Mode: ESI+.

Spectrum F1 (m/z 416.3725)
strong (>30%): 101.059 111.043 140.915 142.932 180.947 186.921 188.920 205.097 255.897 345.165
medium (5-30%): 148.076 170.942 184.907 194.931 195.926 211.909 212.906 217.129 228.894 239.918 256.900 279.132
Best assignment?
Best ion formula, uncertain: C24H50NO4+. Much of the strong signal is not assigned to this ion. RT = 0.6 min

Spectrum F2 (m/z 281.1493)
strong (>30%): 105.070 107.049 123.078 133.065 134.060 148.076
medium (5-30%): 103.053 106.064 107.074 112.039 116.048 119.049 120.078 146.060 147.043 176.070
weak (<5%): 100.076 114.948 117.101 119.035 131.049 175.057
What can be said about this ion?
Best ion formula, uncertain: C14H21N2O4+. RT = 1.6 min.
Fragment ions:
- 100.076 C5H10NO+
- 105.070 C8H9+
- 106.064 C7H8N+
- 107.049 C7H7O+
- 112.039 C5H6NO2+
- 116.048 C8H6N+
- 117.101 C5H13N2O+
- 119.049 C8H7O+
- 131.049 C9H7O+
- 133.065 C9H9O+
- 134.060 C8H8NO+
- 146.060 C9H8NO+
- 147.043 C9H7O2+
- 176.070 C10H10NO2+

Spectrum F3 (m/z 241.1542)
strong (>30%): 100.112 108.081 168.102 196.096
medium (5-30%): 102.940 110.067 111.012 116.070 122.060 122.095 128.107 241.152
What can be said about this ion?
Best ion formula, uncertain: C12H21N2O3+. RT = 0.8 min.
Fragment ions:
- 100.112 C6H14N+
- 108.081 C7H10N+
- 116.070 C5H10NO2+
- 122.060 C7H8NO+
- 128.107 C7H14NO+
- 168.102 C9H14NO2+
- 196.096 C10H14NO3+
- 241.152 precursor

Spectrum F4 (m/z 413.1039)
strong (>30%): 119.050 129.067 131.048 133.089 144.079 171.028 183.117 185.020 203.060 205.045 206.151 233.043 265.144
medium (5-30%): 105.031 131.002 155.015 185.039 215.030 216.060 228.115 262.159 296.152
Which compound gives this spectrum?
Best ion formula, uncertain: C16H22NaO11+. This ion alone may not settle the call. RT = 1.4 min

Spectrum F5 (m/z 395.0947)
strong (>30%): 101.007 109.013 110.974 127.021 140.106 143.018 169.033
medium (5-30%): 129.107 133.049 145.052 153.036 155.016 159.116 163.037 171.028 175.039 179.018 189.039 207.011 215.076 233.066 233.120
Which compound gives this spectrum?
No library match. Formula: undetermined. Low-mass fragments fit 159.116 C12H15+, 140.106 C8H14NO+. RT = 1.2 min

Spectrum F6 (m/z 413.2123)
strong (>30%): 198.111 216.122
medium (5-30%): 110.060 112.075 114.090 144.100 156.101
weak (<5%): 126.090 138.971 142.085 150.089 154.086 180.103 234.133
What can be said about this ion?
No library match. Formula: undetermined. Low-mass fragments fit 156.101 C8H14NO2+, 112.075 C6H10NO+, 110.060 C6H8NO+. RT = 0.6 min

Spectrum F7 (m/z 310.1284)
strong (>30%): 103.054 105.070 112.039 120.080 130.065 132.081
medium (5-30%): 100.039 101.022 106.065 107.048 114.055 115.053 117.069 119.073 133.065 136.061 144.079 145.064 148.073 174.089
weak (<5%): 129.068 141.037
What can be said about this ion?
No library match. Formula: undetermined. Losses from the precursor: C6H12O6 to 130.065. Low-mass fragments fit 130.065 C9H8N+, 120.080 C8H10N+, 114.055 C5H8NO2+, 112.039 C5H6NO2+, 107.048 C7H7O+, 105.070 C8H9+, 103.054 C8H7+, 100.039 C4H6NO2+. Possible markers: 130.065 (indole methylene), 120.080 (phenylalanine immonium). RT = 1.4 min

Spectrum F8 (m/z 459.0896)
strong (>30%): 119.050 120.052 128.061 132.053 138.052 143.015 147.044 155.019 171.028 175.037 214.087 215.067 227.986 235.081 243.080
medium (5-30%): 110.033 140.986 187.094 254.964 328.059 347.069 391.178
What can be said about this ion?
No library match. Formula: undetermined. Low-mass fragments fit 171.028 C7H7O5+. RT = 1.7 min

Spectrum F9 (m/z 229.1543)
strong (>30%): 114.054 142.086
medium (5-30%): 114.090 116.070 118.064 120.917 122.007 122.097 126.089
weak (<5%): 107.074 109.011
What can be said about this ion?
Tentatively Tmap, CC(C(=O)N1CCCC1C(=O)[O-])[N+](C)(C)C (C11H21N2O3, [M]+). RT = 1.3 min.
Fragment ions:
- 114.054 C5H8NO2+
- 116.070 C5H10NO2+
- 118.064 C8H8N+
- 122.097 C8H12N+
- 142.086 C7H12NO2+
Ranked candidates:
- Tmap, CC(C(=O)N1CCCC1C(=O)[O-])[N+](C)(C)C as [M]+, p=0.64
- C[N+](C)(C)CCC(=O)N1CCCC1C(=O)O as [M]+ (in silico), p=0.03
- not listed, p=0.33

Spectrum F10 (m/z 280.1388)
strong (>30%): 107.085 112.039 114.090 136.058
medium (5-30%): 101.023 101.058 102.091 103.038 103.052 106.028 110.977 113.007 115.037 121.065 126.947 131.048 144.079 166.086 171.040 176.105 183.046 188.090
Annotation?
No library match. Formula: undetermined. Low-mass fragments fit 103.038 C4H7O3+, 102.091 C5H12NO+, 101.023 C4H5O3+. RT = 1.2 min

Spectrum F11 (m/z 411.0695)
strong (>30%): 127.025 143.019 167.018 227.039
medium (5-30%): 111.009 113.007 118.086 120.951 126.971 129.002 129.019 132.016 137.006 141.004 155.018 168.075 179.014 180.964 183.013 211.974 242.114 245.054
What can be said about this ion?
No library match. Formula: undetermined. Low-mass fragments fit 118.086 C5H12NO2+. RT = 1.2 min

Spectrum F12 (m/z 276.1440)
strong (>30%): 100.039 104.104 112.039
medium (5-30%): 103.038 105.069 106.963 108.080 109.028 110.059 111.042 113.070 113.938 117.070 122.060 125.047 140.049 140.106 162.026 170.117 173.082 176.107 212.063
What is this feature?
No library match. Formula: undetermined. Low-mass fragments fit 170.117 C9H16NO2+, 140.106 C8H14NO+, 112.039 C5H6NO2+, 108.080 C7H10N+, 103.038 C4H7O3+, 100.039 C4H6NO2+. RT = 1.4 min

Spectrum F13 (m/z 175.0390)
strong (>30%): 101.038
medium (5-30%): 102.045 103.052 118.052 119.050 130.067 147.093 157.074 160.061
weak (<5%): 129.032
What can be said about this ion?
Best ion formula, uncertain: C10H7O3+. This scan alone may not settle the call. RT = 1.6 min

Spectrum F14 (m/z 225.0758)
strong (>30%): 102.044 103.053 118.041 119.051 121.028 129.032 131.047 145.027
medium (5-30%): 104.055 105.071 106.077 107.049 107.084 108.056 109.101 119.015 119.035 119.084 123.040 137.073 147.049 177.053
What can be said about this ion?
Best ion formula, uncertain: C11H13O5+. This scan alone may not settle the call. RT = 2.0 min

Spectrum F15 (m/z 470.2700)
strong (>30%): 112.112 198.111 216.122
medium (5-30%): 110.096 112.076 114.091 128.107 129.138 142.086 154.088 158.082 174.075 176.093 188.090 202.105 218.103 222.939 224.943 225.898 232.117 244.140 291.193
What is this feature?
Best ion formula, uncertain: C19H40N3O10+. RT = 0.6 min.
Fragment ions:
- 110.096 C7H12N+
- 112.076 C6H10NO+
- 112.112 C7H14N+
- 114.091 C6H12NO+
- 128.107 C7H14NO+
- 129.138 C7H17N2+
- 142.086 C7H12NO2+
- 174.075 C7H12NO4+
- 176.093 C10H12N2O+•
- 188.090 C8H14NO4+
- 198.111 C10H16NO3+
- 216.122 C10H18NO4+
- 232.117 C10H18NO5+
Ranked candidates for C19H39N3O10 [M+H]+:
- O=C(CNCCCCNCCCNCC(=O)C(O)C(O)C(O)CO)C(O)C(O)C(O)CO, p=0.38
- not listed, p=0.62

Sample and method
Organism or sample type: Oldenlandia diffusa
Acquired on: 6545 Q-TOF LC/MS
Preparation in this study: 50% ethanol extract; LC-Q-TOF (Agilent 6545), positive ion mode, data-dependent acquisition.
Extract: 50% ethanol
Material: herbal medicine (traditional Chinese medicine) extract
Dataset: TCM BHSSC 50% EtOH extract Positive ion data
Keywords: TCM, 50% EtOH extract
